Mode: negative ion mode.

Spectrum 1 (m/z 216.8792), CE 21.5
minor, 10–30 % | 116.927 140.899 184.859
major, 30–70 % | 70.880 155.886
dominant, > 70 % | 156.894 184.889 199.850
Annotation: Likely inorganic or metal-containing ion. (p = 0.80) The spectrum may be mixed. It comes off at 1381 s.

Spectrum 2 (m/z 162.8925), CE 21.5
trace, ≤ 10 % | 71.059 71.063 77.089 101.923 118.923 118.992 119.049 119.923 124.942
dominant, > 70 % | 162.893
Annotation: Likely inorganic or metal-containing ion. This scan alone may not settle the call. (p = 0.78) The spectrum may be mixed. It comes off at 1381 s.

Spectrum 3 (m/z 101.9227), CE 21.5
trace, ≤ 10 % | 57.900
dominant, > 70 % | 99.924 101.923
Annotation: Likely inorganic or metal-containing ion. This scan alone may not settle the call. (p = 0.78) The spectrum may be mixed. It comes off at 1381 s.

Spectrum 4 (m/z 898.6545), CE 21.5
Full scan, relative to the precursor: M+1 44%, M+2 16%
trace, ≤ 10 % | 99.854 359.083 516.501 [C31H66NO4-] 729.645 767.561 [C44H80O8P-] 781.028
minor, 10–30 % | 70.943 70.946 367.356
dominant, > 70 % | 279.233 [C18H31O2-] 898.655 [precursor]
Annotation: Ion C50H93NO10P-, likely [M-H]- of C50H94NO10P; structure open. Class: Glycerophospholipids. (p = 0.84). It comes off at 1381 s.

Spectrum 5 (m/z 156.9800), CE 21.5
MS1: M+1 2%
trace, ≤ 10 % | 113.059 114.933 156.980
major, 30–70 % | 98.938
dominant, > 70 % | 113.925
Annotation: Likely inorganic or metal-containing ion. (p = 0.80). It comes off at 1382 s.

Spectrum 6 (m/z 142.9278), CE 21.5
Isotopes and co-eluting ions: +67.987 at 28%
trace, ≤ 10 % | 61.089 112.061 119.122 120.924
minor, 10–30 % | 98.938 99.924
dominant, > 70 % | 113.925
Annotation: Likely inorganic or metal-containing ion. (p = 0.80). It comes off at 1382 s.

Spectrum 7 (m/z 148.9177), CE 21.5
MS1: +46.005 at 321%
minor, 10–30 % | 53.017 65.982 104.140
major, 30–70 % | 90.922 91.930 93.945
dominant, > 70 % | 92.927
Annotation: Likely inorganic or metal-containing ion. (p = 0.80). It comes off at 1382 s.

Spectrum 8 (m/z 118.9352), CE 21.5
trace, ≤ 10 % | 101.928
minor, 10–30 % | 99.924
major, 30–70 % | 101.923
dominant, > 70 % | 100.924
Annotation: Likely inorganic or metal-containing ion. (p = 0.80) The spectrum may be mixed. It comes off at 1382 s.

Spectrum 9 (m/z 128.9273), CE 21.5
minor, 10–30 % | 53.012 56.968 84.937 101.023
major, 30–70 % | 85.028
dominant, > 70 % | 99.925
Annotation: Likely inorganic or metal-containing ion. This scan alone may not settle the call. (p = 0.78) The spectrum may be mixed. It comes off at 1383 s.

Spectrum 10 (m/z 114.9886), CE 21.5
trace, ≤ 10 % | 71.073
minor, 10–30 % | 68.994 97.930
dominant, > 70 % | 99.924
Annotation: Likely inorganic or metal-containing ion. This scan alone may not settle the call. (p = 0.78) The spectrum may be mixed. It comes off at 1383 s.

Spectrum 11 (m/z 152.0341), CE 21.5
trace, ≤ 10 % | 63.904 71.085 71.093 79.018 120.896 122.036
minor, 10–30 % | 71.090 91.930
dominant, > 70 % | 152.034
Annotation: Likely inorganic or metal-containing ion. This scan alone may not settle the call. (p = 0.78). It comes off at 1383 s.

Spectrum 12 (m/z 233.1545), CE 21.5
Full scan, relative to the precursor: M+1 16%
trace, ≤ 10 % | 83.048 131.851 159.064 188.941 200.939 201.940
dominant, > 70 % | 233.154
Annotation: Likely inorganic or metal-containing ion. This scan alone may not settle the call. (p = 0.78). It comes off at 1383 s.

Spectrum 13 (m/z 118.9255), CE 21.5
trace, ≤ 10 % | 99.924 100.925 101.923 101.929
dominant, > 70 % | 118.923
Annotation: Likely inorganic or metal-containing ion. (p = 0.80). It comes off at 1384 s.

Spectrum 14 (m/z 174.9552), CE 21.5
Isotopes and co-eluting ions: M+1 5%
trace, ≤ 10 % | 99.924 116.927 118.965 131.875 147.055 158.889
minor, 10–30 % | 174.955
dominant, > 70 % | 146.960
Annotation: Likely inorganic or metal-containing ion. This scan alone may not settle the call. (p = 0.78). It comes off at 1384 s.

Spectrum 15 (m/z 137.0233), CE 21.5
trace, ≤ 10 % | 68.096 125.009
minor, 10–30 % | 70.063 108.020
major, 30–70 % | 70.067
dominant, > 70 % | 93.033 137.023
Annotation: Neutral losses: CO2 to 93.033. No confident formula. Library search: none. It comes off at 1384 s.

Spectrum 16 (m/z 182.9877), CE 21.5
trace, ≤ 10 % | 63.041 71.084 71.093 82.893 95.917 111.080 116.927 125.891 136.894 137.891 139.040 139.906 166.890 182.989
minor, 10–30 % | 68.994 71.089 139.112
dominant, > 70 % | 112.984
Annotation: Likely inorganic or metal-containing ion. (p = 0.80) The spectrum may be mixed. It comes off at 1384 s.

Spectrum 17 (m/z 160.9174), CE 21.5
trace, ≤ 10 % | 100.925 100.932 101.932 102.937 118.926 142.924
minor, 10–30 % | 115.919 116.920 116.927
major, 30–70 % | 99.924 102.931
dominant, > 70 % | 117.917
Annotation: Likely inorganic or metal-containing ion. (p = 0.80) The spectrum may be mixed. It comes off at 1385 s.

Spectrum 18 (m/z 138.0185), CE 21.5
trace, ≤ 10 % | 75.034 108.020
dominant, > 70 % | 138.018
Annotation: Likely inorganic or metal-containing ion. This scan alone may not settle the call. (p = 0.78). It comes off at 1385 s.

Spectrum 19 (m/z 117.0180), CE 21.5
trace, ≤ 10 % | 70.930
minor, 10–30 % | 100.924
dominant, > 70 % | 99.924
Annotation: Likely inorganic or metal-containing ion. This scan alone may not settle the call. (p = 0.78) The spectrum may be mixed. It comes off at 1385 s.

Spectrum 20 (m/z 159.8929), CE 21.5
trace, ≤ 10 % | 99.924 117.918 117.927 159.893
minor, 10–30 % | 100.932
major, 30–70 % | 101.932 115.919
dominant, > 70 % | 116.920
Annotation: Likely inorganic or metal-containing ion. (p = 0.80) The spectrum may be mixed. It comes off at 1386 s.

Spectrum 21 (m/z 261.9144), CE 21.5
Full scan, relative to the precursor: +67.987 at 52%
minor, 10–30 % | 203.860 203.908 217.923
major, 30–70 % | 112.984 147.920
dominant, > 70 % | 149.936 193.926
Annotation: Likely inorganic or metal-containing ion. (p = 0.80). It comes off at 1386 s.

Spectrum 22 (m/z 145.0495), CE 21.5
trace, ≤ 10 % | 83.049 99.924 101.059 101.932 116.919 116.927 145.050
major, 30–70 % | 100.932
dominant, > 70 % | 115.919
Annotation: Likely inorganic or metal-containing ion. (p = 0.80) The spectrum may be mixed. It comes off at 1386 s.

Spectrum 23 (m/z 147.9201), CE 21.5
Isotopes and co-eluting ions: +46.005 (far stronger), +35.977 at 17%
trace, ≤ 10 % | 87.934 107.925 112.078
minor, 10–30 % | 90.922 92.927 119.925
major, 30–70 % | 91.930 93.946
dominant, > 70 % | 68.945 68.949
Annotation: Likely inorganic or metal-containing ion. (p = 0.80). It comes off at 1387 s.

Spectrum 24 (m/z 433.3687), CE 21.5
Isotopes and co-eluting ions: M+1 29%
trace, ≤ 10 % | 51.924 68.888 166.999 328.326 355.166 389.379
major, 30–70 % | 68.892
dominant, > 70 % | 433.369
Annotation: The ion is C28H49O3-. This scan alone may not settle the call. It comes off at 1387 s.

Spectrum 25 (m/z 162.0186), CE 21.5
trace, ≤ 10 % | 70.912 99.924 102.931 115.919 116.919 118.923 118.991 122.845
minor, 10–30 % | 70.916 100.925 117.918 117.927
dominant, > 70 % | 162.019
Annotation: Likely inorganic or metal-containing ion. (p = 0.80) The spectrum may be mixed. It comes off at 1387 s.

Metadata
Organism: Solanum lycopersicum
Acquired on: Thermo Q Exactive Plus Orbitrap
Preparation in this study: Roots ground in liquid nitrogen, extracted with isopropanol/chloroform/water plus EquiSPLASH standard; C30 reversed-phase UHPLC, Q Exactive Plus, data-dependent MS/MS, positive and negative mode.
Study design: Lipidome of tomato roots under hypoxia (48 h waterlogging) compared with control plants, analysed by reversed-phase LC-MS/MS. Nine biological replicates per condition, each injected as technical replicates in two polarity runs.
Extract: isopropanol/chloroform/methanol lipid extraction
Treatment: hypoxia (48 h waterlogging)
Material: roots
Strain: Moneymaker
Method: C30 reversed phase, negative mode
Data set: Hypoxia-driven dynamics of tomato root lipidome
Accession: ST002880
